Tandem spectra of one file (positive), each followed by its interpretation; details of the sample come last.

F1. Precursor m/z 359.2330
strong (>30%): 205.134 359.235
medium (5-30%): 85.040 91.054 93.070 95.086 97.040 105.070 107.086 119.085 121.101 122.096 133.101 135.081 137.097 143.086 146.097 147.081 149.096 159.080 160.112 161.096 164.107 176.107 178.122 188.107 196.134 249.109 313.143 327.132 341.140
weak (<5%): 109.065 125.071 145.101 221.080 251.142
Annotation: By mass alone: 164.107 C10H14NO+, 160.112 C11H14N+, 149.096 C10H13O+, 146.097 C10H12N+, 143.086 C11H11+, 137.097 C9H13O+, 135.081 C9H11O+, 133.101 C10H13+, 125.071 C6H9N2O+, 122.096 C8H12N+, 121.101 C9H13+, 119.085 C9H11+, 109.065 C7H9O+, 107.086 C8H11+, 105.070 C8H9+, 97.040 C4H5N2O+, 95.086 C7H11+, 93.070 C7H9+, 91.054 C7H7+, 85.040 C3H5N2O+. No confident formula. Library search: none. RT 328 s.

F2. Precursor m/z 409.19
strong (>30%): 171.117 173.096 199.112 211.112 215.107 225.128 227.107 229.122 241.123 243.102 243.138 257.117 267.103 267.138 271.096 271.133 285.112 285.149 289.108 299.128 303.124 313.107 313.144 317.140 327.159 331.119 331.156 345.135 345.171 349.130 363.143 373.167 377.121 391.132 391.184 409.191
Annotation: Reads as calcium adduct ion (CaC17H36NO5Cl+). A better scan would help confirm this. (p = 0.70). RT 330 s.

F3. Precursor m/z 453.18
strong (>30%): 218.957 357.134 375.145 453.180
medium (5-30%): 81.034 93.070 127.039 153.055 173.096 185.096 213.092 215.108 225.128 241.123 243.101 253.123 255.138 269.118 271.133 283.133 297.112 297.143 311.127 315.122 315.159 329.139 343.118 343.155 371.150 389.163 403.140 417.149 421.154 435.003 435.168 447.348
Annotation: Reads as calcium adduct ion (CaC18H36NO7Cl+). (p = 0.56). RT 332 s.

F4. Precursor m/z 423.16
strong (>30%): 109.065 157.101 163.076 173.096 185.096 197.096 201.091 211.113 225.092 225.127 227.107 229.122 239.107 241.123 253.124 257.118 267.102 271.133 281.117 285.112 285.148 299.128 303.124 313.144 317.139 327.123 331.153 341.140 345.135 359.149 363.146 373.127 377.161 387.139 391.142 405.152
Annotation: Reads as calcium adduct ion (CaC16H33NO7S+). (p = 0.82). RT 335 s.

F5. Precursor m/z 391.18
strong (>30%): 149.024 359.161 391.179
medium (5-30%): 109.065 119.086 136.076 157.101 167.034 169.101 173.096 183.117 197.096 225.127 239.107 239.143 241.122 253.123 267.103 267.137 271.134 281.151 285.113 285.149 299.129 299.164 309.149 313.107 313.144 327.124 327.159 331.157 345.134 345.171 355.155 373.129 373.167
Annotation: Reads as calcium adduct ion (CaC15H33N3O4S+). (p = 0.52). RT 337 s.

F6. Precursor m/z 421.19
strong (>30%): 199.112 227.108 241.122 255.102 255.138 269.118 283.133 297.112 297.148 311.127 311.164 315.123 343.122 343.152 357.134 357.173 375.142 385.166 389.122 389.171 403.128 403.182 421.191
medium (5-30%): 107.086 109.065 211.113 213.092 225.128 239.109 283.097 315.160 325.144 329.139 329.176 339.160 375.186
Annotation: Reads as calcium adduct ion (CaC18H36NO5Cl+). (p = 0.57). RT 338 s.

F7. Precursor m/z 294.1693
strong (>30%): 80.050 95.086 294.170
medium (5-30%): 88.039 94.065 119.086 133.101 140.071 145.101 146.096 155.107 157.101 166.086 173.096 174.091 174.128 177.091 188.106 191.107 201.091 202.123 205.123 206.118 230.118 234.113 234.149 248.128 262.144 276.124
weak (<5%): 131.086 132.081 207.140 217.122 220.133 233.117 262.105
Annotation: By mass alone: 174.128 C12H16N+, 166.086 C9H12NO2+, 155.107 C9H15O2+, 146.096 C10H12N+, 140.071 C7H10NO2+, 133.101 C10H13+, 132.081 C9H10N+, 131.086 C10H11+, 119.086 C9H11+, 95.086 C7H11+, 94.065 C6H8N+, 88.039 C3H6NO2+, 80.050 C5H6N+. No confident formula. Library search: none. RT 340 s.

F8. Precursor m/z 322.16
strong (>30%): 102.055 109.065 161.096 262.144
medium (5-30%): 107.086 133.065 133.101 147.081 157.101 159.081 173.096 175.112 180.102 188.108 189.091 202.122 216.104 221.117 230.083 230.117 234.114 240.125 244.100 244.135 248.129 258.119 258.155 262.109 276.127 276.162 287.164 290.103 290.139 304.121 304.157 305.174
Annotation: By mass alone: 133.101 C10H13+, 109.065 C7H9O+, 107.086 C8H11+, 102.055 C4H8NO2+. No confident formula. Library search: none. RT 340 s.

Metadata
Source given for the study: environmental samples
Instrument: Q Exactive
Material: seawater dissolved organic matter
Latitude and longitude as deposited: 34.85 N, 121.43 W
Extract: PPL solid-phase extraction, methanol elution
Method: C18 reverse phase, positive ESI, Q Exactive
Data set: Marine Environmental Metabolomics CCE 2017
